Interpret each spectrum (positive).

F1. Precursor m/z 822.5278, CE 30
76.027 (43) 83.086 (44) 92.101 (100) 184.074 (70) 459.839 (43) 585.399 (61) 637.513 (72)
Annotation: Tentative composition C45H77NO10P+. Likely class: Glycerophospholipids. Eluted at 2.5 min.
Peak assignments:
- 585.399: C35H56NO4P+•
- 184.074: C5H15NO4P+
- 83.086: C6H11+

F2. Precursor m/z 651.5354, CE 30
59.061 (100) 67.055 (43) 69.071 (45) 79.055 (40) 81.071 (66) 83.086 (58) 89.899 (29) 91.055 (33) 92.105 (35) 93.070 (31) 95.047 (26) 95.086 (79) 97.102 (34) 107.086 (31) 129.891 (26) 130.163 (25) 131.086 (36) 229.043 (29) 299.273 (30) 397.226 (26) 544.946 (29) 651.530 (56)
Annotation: Small ions: 131.086 C10H11+, 107.086 C8H11+, 97.102 C7H13+, 95.086 C7H11+, 93.070 C7H9+, 91.055 C7H7+, 83.086 C6H11+, 81.071 C6H9+, 79.055 C6H7+, 69.071 C5H9+, 67.055 C5H7+, 59.061 C2H7N2+. Commonly read as 91.055 (benzyl or tropylium), though other structures fit. Eluted at 2.5 min.

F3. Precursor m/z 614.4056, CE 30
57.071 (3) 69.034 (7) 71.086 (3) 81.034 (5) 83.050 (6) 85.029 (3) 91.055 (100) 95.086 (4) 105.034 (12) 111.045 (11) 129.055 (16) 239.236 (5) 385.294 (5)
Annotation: Ion C36H56NO7+, likely [M+NH4]+ of C36H52O7; structure open. Eluted at 2.4 min.
Peak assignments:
- 129.055: C6H9O3+
- 111.045: C6H7O2+
- 105.034: C7H5O+
- 91.055: C7H7+
- 83.050: C5H7O+
- 81.034: C5H5O+
- 69.034: C4H5O+

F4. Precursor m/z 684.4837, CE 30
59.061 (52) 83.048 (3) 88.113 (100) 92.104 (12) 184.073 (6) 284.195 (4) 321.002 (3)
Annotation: Small ions: 88.113 C5H14N+, 59.061 C2H7N2+. Eluted at 2.4 min.

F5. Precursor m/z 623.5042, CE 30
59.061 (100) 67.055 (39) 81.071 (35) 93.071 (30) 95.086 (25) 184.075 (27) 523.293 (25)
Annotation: Tentative composition C41H67O4+. Eluted at 2.4 min.
Peak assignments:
- 184.075: C9H12O4+•
- 95.086: C7H11+
- 93.071: C7H9+
- 81.071: C6H9+
- 67.055: C5H7+

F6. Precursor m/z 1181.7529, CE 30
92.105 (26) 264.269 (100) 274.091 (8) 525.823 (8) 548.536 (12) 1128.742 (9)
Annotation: Tentative composition C59H109N2O21+. This scan alone may not settle the call. Eluted at 2.5 min.

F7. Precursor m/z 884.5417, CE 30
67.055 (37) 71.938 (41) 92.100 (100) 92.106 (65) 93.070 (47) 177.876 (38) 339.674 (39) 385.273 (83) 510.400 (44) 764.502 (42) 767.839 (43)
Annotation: Tentative composition C50H79NO10P+. This scan alone may not settle the call. Some main peaks are unassigned, so the spectrum may be mixed. Eluted at 2.4 min.

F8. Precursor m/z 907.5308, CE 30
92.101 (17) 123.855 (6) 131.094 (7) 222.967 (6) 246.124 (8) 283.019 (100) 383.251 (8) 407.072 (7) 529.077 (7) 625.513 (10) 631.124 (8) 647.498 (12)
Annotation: Composition C47H81NaO13P+; not identified further. Eluted at 2.4 min.

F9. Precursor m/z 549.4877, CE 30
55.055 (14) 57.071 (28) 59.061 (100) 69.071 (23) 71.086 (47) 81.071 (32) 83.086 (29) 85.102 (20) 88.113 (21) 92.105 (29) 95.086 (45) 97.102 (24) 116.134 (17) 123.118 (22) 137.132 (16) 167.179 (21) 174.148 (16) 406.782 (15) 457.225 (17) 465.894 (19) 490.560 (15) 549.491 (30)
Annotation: Tentative composition C35H65O4+. This spectrum alone may not be enough to confirm it. Eluted at 2.4 min.

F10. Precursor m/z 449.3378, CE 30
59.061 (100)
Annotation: Ranked ion formulas (unconfirmed): C26H45N2O4+ (score 0.75, explains 75%). If right, neutral C26H44N2O4, [M+H]+. Small ions: 59.061 C2H7N2+. Eluted at 2.4 min.

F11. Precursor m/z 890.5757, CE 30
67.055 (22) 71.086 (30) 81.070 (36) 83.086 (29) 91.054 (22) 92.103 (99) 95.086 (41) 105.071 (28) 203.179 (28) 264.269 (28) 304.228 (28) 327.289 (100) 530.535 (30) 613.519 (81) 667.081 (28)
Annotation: Tentative composition C46H85NO13P+. Eluted at 2.5 min.

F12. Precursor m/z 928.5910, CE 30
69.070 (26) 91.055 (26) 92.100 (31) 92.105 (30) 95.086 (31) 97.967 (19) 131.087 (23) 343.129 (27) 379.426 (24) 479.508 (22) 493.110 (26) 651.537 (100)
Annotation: Tentative composition C49H87NO13P+. Eluted at 2.5 min.
Peak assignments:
- 343.129: C15H21NO8+•
- 131.087: C10H11+
- 95.086: C7H11+
- 91.055: C7H7+
- 69.070: C5H9+

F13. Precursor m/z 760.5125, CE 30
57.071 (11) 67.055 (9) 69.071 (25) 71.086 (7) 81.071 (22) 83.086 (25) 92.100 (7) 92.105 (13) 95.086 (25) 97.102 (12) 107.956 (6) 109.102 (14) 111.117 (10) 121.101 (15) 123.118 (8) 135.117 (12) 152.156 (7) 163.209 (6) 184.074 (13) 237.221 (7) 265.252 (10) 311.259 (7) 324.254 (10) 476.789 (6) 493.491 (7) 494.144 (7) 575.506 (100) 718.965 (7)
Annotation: Tentative composition C38H76NNaO10P+. Another ion of the same compound would help confirm this. Eluted at 2.4 min.
Peak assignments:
- 324.254: C17H35NNaO3+
- 265.252: C16H34NaO+
- 237.221: C14H30NaO+
- 135.117: C10H15+
- 123.118: C9H15+
- 121.101: C9H13+
- 111.117: C8H15+
- 109.102: C8H13+
- 97.102: C7H13+
- 95.086: C7H11+
- 83.086: C6H11+
- 81.071: C6H9+
- 71.086: C5H11+
- 69.071: C5H9+
- 67.055: C5H7+
- 57.071: C4H9+

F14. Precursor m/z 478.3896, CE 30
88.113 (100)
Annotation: Tentative composition C29H52NO4+. Likely class: Steroids and steroid derivatives. Eluted at 2.4 min.
Peak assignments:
- 88.113: C5H14N+

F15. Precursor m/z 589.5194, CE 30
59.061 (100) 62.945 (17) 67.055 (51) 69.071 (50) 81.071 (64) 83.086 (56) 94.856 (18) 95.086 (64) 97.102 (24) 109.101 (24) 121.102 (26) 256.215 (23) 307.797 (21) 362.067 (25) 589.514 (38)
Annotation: Tentative composition C38H69O4+. This spectrum alone may not be enough to confirm it. Eluted at 2.5 min.
Peak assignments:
- 121.102: C9H13+
- 109.101: C8H13+
- 97.102: C7H13+
- 95.086: C7H11+
- 83.086: C6H11+
- 81.071: C6H9+
- 69.071: C5H9+
- 67.055: C5H7+

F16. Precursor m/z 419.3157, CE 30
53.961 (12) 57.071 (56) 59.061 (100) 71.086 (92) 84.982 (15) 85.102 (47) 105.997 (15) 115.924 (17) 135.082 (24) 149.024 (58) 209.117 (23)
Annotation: Ion C26H43O4+, likely [M+H]+ of C26H42O4; structure open. Likely class: Benzene and substituted derivatives. This scan alone may not settle the call. Eluted at 2.5 min.
Peak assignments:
- 149.024: C8H5O3+
- 135.082: C9H11O+
- 85.102: C6H13+
- 71.086: C5H11+
- 57.071: C4H9+
Structure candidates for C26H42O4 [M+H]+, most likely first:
- Diisononyl phthalate, CC(C)CCCCCCOC(=O)c1ccccc1C(=O)OCCCCCCC(C)C, p=0.11
- Maxacalcitol, C=C1C(=CC=C2CCCC3(C)C2CCC3C(C)OCCC(C)(C)O)CC(O)CC1O, p=0.05
- Octyl decyl phthalate, CCCCCCCCCCOC(=O)c1ccccc1C(=O)OCCCCCCCC, p=0.05
- Bis(3,5,5-trimethylhexyl) phthalate, CC(CCOC(=O)c1ccccc1C(=O)OCCC(C)CC(C)(C)C)CC(C)(C)C, p=0.03
- Dinonyl phthalate, CCCCCCCCCOC(=O)c1ccccc1C(=O)OCCCCCCCCC, p=0.03
- something else, p=0.73

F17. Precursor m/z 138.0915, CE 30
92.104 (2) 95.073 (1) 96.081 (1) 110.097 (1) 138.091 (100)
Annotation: Composition C8H12NO+; not identified further. Eluted at 2.5 min.
Peak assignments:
- 138.091: precursor
- 110.097: C7H12N+ loss of CO
- 96.081: C6H10N+ loss of C2H2O

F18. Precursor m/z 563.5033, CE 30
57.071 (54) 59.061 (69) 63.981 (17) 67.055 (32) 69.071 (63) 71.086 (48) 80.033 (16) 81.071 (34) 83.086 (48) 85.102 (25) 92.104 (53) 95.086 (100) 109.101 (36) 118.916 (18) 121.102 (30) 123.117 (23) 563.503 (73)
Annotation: Small ions: 123.117 C9H15+, 121.102 C9H13+, 109.101 C8H13+, 95.086 C7H11+, 85.102 C6H13+, 83.086 C6H11+, 81.071 C6H9+, 71.086 C5H11+, 69.071 C5H9+, 67.055 C5H7+, 59.061 C2H7N2+, 57.071 C4H9+. Eluted at 2.5 min.

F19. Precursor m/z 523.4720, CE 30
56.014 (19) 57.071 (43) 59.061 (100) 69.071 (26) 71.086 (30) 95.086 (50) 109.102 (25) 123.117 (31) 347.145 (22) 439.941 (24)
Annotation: Tentative composition C33H63O4+. This scan alone may not settle the call. Eluted at 2.4 min.
Peak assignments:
- 123.117: C9H15+
- 109.102: C8H13+
- 95.086: C7H11+
- 71.086: C5H11+
- 69.071: C5H9+
- 57.071: C4H9+

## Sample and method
Organism: Homo sapiens
Acquired on: Thermo Q Exactive Orbitrap
Sample metadata: extract: methanol; method: positive ion mode, C18 reversed phase; material: melanoma cells; strain: A375; chromatography: Reversed phase; Phenomenex Kinetex C18 (30 x 2.1mm,1.7 um)
Dataset: Ranolazine induced metabolic rewiring improves melanoma responses to targeted therapy and immunotherapy - lipidomics
Repository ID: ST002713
